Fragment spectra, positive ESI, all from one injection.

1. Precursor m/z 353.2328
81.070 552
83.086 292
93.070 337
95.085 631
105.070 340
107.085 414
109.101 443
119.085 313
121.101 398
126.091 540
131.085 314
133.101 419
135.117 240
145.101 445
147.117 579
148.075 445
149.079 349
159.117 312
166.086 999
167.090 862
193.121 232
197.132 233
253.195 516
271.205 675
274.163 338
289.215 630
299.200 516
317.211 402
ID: Ion C20H33O5+, likely [M+H]+ of C20H32O5; structure open. Retention time: 179 s.
Annotated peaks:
  81.070 C6H9+
  83.086 C6H11+
  93.070 C7H9+
  95.085 C7H11+
  105.070 C8H9+
  107.085 C8H11+
  109.101 C8H13+
  119.085 C9H11+
  131.085 C10H11+
  133.101 C10H13+
  135.117 C10H15+
  145.101 C11H13+
  147.117 C11H15+
  159.117 C12H15+
  253.195 C19H25+
  271.205 C19H27O+ loss of CH6O4
  289.215 C19H29O2+ loss of CH2O2 + H2O
  299.200 C20H27O2+ loss of 3 H2O
  317.211 C20H29O3+ loss of 2 H2O

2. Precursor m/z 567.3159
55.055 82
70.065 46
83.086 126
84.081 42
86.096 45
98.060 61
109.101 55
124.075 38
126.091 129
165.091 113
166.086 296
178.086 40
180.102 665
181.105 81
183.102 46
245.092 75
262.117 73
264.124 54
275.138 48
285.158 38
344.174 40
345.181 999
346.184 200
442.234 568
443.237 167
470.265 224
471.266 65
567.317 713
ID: By mass alone: 109.101 C8H13+, 83.086 C6H11+, 55.055 C4H7+. Retention time: 179 s.

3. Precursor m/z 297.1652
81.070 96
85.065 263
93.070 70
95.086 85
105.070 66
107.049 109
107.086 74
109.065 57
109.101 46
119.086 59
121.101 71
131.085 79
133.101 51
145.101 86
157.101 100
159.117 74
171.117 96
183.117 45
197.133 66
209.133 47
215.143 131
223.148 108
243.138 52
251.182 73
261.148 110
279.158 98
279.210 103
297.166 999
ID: By mass alone: 171.117 C13H15+, 159.117 C12H15+, 157.101 C12H13+, 145.101 C11H13+, 133.101 C10H13+, 131.085 C10H11+, 119.086 C9H11+, 109.101 C8H13+, 107.086 C8H11+, 105.070 C8H9+, 95.086 C7H11+, 93.070 C7H9+, 81.070 C6H9+. Retention time: 178 s.

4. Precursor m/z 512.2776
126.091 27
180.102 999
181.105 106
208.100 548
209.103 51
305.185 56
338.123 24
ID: Best ion formula, uncertain: C25H42N3O6S+. Retention time: 178 s.
Annotated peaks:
  180.102 C10H14NO2+
  208.100 C8H18NO3S+
  305.185 C17H25N2O3+

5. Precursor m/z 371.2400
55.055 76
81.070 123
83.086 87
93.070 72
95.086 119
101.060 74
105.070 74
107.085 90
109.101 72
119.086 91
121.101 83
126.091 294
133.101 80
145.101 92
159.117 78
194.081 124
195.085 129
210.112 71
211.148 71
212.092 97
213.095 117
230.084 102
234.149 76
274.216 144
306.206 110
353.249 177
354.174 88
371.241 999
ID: Best ion formula, uncertain: C20H35O6+. Another ion of the same compound would help confirm this. Retention time: 178 s.
Annotated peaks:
  55.055 C4H7+
  81.070 C6H9+
  83.086 C6H11+
  93.070 C7H9+
  95.086 C7H11+
  101.060 C5H9O2+
  105.070 C8H9+
  107.085 C8H11+
  109.101 C8H13+
  119.086 C9H11+
  133.101 C10H13+
  145.101 C11H13+
  159.117 C12H15+
  371.241 C20H35O6+ precursor

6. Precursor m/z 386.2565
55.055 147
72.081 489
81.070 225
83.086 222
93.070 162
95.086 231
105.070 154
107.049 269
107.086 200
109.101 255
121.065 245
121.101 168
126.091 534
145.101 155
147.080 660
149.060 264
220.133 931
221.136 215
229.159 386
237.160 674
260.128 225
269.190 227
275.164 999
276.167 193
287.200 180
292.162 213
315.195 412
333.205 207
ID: Best ion formula, uncertain: C20H36NO6+. This scan alone may not settle the call. Retention time: 177 s.
Annotated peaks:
  55.055 C4H7+
  81.070 C6H9+
  83.086 C6H11+
  93.070 C7H9+
  95.086 C7H11+
  105.070 C8H9+
  107.049 C7H7O+
  107.086 C8H11+
  109.101 C8H13+
  121.065 C8H9O+
  145.101 C11H13+
  147.080 C10H11O+
  149.060 C9H9O2+
  269.190 C19H25O+
  275.164 C17H23O3+
  287.200 C19H27O2+ loss of CH9NO4
  315.195 C20H27O3+ loss of H9NO3
  333.205 C20H29O4+ loss of 2 H2O + NH3

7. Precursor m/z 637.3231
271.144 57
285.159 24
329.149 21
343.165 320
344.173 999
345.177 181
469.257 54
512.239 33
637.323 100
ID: Ion C34H45N4O8+, likely [2M+H]+ of C17H22N2O4; structure open. Another ion of the same compound would help confirm this. Retention time: 179 s.
Annotated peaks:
  271.144 C16H19N2O2+
  343.165 C19H23N2O4+
  637.323 C34H45N4O8+ precursor

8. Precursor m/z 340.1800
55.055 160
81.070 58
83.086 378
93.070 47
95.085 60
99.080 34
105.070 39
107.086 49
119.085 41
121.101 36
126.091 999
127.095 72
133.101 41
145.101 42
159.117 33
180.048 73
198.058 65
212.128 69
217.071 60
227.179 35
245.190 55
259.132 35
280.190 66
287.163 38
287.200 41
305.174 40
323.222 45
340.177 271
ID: By mass alone: 95.085 C7H11+, 83.086 C6H11+, 81.070 C6H9+, 55.055 C4H7+. Retention time: 180 s.

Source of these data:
Organism: Rattus norvegicus
Acquired on: Q Exactive
Sample metadata: material: feces
Data set: ONR RatStudy
